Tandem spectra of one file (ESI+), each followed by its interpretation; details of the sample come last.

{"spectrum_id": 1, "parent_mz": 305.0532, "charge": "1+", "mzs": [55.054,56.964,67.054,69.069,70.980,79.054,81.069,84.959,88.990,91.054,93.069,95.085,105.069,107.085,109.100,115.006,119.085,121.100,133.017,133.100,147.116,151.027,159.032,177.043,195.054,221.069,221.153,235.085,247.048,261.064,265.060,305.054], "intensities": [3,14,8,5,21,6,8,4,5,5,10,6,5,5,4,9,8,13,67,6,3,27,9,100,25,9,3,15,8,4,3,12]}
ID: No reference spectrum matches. Formula: undetermined. Small ions: 95.085 C7H11+, 93.069 C7H9+, 91.054 C7H7+, 81.069 C6H9+, 79.054 C6H7+, 67.054 C5H7+. RT 410 s.

{"spectrum_id": 2, "parent_mz": 317.1491, "charge": "1+", "mzs": [56.964,69.070,84.959,85.028,98.059,101.022,131.072,131.085,146.095,148.075,174.090,201.101,213.044,215.117,216.125,226.110,239.117,244.120,253.133,257.128,271.033,271.143,281.127,289.045,289.153,299.032,299.138,304.087,317.148], "intensities": [4,3,6,3,4,3,4,3,25,3,42,11,3,12,7,8,4,4,7,5,6,11,9,6,3,3,30,3,100], "ion": ["","C5H9+","","C4H5O2+","C5H8NO+","C4H5O3+","","C10H11+","C10H12N+","C9H10NO+","C11H12NO+","C12H13N2O+","","C13H15N2O+","C13H16N2O+•","","C15H15N2O+ loss of C2H6O3","","C16H17N2O+ loss of CH2O2 + H2O","C15H17N2O2+ loss of C2H4O2","","C16H19N2O2+ loss of CH2O2","C17H17N2O2+ loss of 2 H2O","","C16H21N2O3+ loss of CO","","C17H19N2O3+ loss of H2O","","C17H21N2O4+ (precursor)"]}
ID: C17H21N2O4+; most likely C17H20N2O4 as [M+H]+. No structure assigned. Estimated probability 0.85. RT 411 s.

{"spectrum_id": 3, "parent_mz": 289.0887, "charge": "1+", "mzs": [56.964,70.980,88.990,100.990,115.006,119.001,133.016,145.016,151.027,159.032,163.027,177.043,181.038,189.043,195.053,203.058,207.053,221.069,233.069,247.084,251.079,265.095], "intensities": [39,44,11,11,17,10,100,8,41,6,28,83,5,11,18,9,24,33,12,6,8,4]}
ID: Probably not a sample metabolite as such: calcium adduct ion, CaC10H21N2O3S+. Estimated probability 0.66. RT 415 s.

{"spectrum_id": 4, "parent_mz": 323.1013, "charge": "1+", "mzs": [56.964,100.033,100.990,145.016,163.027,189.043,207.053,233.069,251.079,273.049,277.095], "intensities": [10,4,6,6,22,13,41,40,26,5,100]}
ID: Likely metal adduct ion. Estimated probability 0.51. RT 418 s.

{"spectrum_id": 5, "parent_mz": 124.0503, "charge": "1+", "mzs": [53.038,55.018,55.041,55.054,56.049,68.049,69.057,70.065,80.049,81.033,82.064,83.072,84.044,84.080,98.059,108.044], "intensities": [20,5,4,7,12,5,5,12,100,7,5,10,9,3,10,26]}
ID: C5H6N3O+; most likely C5H5N3O as [M+H]+. No structure assigned. RT 418 s.

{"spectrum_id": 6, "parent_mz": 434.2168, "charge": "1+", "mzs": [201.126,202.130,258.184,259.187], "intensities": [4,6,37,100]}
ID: The ion is C23H32NO7+. Some main peaks are unassigned, so the spectrum may be mixed. RT 420 s.

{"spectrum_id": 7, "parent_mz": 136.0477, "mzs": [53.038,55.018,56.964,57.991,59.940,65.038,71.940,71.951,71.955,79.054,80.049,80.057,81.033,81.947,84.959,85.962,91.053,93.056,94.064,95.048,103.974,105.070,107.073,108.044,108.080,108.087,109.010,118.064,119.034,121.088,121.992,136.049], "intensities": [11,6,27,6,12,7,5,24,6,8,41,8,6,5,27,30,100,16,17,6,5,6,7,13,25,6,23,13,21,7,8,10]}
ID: The ion is C4H7N3NaO+. This ion alone may not settle the call. Some main peaks are unassigned, so the spectrum may be mixed. RT 420 s.

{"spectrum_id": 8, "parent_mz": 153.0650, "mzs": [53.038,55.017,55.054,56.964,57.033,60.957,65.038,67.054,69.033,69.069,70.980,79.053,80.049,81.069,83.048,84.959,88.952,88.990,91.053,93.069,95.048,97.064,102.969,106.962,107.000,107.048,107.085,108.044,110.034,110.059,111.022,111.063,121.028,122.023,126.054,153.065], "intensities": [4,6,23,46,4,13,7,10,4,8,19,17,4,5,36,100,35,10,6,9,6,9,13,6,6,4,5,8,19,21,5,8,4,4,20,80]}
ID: Ion formula probably C7H9N2O2+. A better scan would help confirm this. Some main peaks are unassigned, so the spectrum may be mixed. RT 424 s.

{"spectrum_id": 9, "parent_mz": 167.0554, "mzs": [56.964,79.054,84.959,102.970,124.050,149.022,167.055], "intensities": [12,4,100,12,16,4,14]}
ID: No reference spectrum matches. Formula: undetermined. Mass differences fit HNCO to 124.050. Small ions: 124.050 C5H6N3O+. RT 424 s.

{"spectrum_id": 10, "parent_mz": 104.1064, "mzs": [56.964,58.065,60.080,71.951,104.106], "intensities": [3,100,29,3,36], "ion": ["","C3H8N+ loss of C2H6O","C3H10N+ loss of C2H4O","","C5H14NO+ (precursor)"]}
ID: [M]+ of C5H14NO; a weak lead is Choline, C[N+](C)(C)CCO or something close to it. Likely class: Organonitrogen compounds. Estimated probability 0.62. RT 429 s.
Possible structures for C5H14NO [M]+ (probability): Choline, C[N+](C)(C)CCO: 0.46; not listed: 0.54

{"spectrum_id": 11, "parent_mz": 440.2271, "charge": "1+", "mzs": [58.065,59.068,85.093,202.129,423.218], "intensities": [100,16,3,7,14], "ion": ["C3H8N+","","","",""]}
ID: [M+H]+ of C22H33NO8; a weak lead is CN(C)CC(c1ccc(OC2OC(C(=O)O)C(O)C(O)C2O)cc1)C1(O)CCCCC1 or something close to it. A better scan would help confirm this. Estimated probability 0.55. RT 429 s.
Possible structures for C22H33NO8 [M+H]+ (probability): CN(C)CC(c1ccc(OC2OC(C(=O)O)C(O)C(O)C2O)cc1)C1(O)CCCCC1: 0.55; not listed: 0.45

{"spectrum_id": 12, "parent_mz": 419.3142, "charge": "1+", "mzs": [57.069,71.085,85.100,132.941,133.064,149.011,149.022,199.111,201.126,244.169,366.306], "intensities": [14,25,16,3,5,4,20,17,29,100,4], "ion": ["C4H9+","C5H11+","C6H13+","","C9H9O+","","C8H5O3+","C14H15O+","C14H17O+","",""]}
ID: The ion is C26H43O4+. Estimated probability 0.97. RT 431 s.

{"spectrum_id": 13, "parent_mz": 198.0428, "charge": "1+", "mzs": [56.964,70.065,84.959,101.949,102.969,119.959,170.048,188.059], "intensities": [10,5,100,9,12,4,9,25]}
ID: Probably not a sample metabolite as such: calcium adduct ion, CaC7H12NO3+. Estimated probability 0.68. RT 431 s.

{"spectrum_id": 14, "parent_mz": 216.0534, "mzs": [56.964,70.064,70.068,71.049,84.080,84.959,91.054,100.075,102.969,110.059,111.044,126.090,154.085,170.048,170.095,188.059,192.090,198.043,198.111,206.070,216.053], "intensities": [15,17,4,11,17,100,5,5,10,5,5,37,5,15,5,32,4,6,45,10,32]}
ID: Probably not a sample metabolite as such: calcium adduct ion, CaC7H14NO4+. Estimated probability 0.66. RT 432 s.

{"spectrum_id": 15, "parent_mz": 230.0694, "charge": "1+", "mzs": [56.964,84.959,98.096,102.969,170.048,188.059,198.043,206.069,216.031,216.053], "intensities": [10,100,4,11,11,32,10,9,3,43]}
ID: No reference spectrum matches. Formula: undetermined. Mass differences fit CH4O to 198.043, C2H2O to 188.059, C2H4O2 to 170.048. RT 432 s.

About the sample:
Species: Homo sapiens
MS platform: Orbitrap Fusion Lumos
Preparation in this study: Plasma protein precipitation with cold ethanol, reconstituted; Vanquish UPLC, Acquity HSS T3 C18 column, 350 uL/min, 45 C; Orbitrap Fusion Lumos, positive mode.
Extract: cold ethanol protein precipitation
Method: C18 HSS T3, positive mode
Material: plasma (NIST RM 8231 suite)
Group: suite 2 material C
Data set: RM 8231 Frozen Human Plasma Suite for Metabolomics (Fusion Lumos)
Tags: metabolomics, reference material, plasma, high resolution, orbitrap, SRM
